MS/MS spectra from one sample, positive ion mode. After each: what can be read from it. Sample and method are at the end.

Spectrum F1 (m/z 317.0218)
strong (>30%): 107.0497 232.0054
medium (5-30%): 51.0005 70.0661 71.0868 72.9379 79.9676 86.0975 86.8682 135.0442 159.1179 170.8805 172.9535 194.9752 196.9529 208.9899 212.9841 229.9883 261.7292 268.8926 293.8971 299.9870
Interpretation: Low-mass fragments fit 107.0497 C7H7O+, 86.0975 C5H12N+, 70.0661 C4H8N+. Commonly read as 86.0975 (leucine or isoleucine immonium), though other structures fit. RT 56 s.

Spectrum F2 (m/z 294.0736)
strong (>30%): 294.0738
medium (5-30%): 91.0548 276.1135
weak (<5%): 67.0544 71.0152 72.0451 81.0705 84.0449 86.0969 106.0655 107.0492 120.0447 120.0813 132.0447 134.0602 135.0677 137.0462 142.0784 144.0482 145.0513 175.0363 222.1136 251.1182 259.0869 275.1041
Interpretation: Low-mass fragments fit 106.0655 C7H8N+, 91.0548 C7H7+, 72.0451 C3H6NO+. Commonly read as 91.0548 (benzyl or tropylium), though other structures fit. RT 145 s.

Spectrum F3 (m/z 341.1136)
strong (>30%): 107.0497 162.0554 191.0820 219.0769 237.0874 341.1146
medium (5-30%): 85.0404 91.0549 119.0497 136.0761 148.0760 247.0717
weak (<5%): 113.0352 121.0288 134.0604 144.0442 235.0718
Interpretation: Fragments: 237.0874 C11H13N2O4+, 191.0820 C10H11N2O2+, 162.0554 C9H8NO2+, 107.0497 C7H7O+. C18H17N2O5+; most likely C18H16N2O5 as [M+H]+. No structure assigned. RT 146 s.
Candidates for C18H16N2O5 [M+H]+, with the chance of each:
O=C(CN1C(=O)NC(Cc2ccc(O)cc2)C1=O)c1ccc(O)cc1 (in silico) (17%)
none of these (83%)

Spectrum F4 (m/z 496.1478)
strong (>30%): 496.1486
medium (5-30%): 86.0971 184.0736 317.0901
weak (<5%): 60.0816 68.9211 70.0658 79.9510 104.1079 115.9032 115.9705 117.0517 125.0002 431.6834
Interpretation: Low-mass fragments fit 104.1079 C5H14NO+, 86.0971 C5H12N+, 70.0658 C4H8N+. Commonly read as 104.1079 (choline), 70.0658 (proline immonium), though other structures fit. RT 152 s.

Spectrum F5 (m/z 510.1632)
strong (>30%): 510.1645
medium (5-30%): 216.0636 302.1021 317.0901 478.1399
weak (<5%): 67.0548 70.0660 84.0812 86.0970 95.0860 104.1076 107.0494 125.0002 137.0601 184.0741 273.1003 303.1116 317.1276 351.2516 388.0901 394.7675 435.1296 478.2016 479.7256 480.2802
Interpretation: Assigned ions: 478.1399 C26H21N3NaO5+, 317.0901 C17H14N2NaO3+. C27H25N3NaO6+; most likely C27H25N3O6 as [M+Na]+. No structure assigned. RT 157 s.

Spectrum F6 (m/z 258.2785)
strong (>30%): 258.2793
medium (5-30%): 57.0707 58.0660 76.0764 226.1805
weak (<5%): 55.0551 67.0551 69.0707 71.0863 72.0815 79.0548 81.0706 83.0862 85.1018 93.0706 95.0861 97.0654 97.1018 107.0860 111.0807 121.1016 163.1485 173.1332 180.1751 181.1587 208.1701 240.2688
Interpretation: Ion formula probably C16H36NO+. RT 166 s.

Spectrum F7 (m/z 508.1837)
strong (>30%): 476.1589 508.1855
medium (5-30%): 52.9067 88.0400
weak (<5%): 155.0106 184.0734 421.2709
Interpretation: C28H27N3NaO5+; most likely C28H27N3O5 as [M+Na]+. No structure assigned. Another ion of the same compound would help confirm this. RT 167 s.

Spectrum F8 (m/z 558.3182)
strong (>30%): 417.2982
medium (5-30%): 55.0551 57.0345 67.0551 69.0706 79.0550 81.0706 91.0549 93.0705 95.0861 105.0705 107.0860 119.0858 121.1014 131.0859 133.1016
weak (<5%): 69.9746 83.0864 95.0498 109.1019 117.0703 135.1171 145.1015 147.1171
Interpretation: Composition C28H49NO8P+; not identified further. Likely class: Glycerophospholipids. RT 182 s.

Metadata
Source: Mus musculus
MS platform: Q Exactive Plus
Study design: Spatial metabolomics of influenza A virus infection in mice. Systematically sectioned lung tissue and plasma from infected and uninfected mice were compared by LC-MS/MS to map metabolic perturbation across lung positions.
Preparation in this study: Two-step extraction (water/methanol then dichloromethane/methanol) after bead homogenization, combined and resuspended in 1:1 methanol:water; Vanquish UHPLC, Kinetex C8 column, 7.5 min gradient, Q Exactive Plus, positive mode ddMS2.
Health: healthy
Treatment: uninfected control
Latitude and longitude as deposited: 35.19 N, 97.44 W
Material: lung tissue
Method: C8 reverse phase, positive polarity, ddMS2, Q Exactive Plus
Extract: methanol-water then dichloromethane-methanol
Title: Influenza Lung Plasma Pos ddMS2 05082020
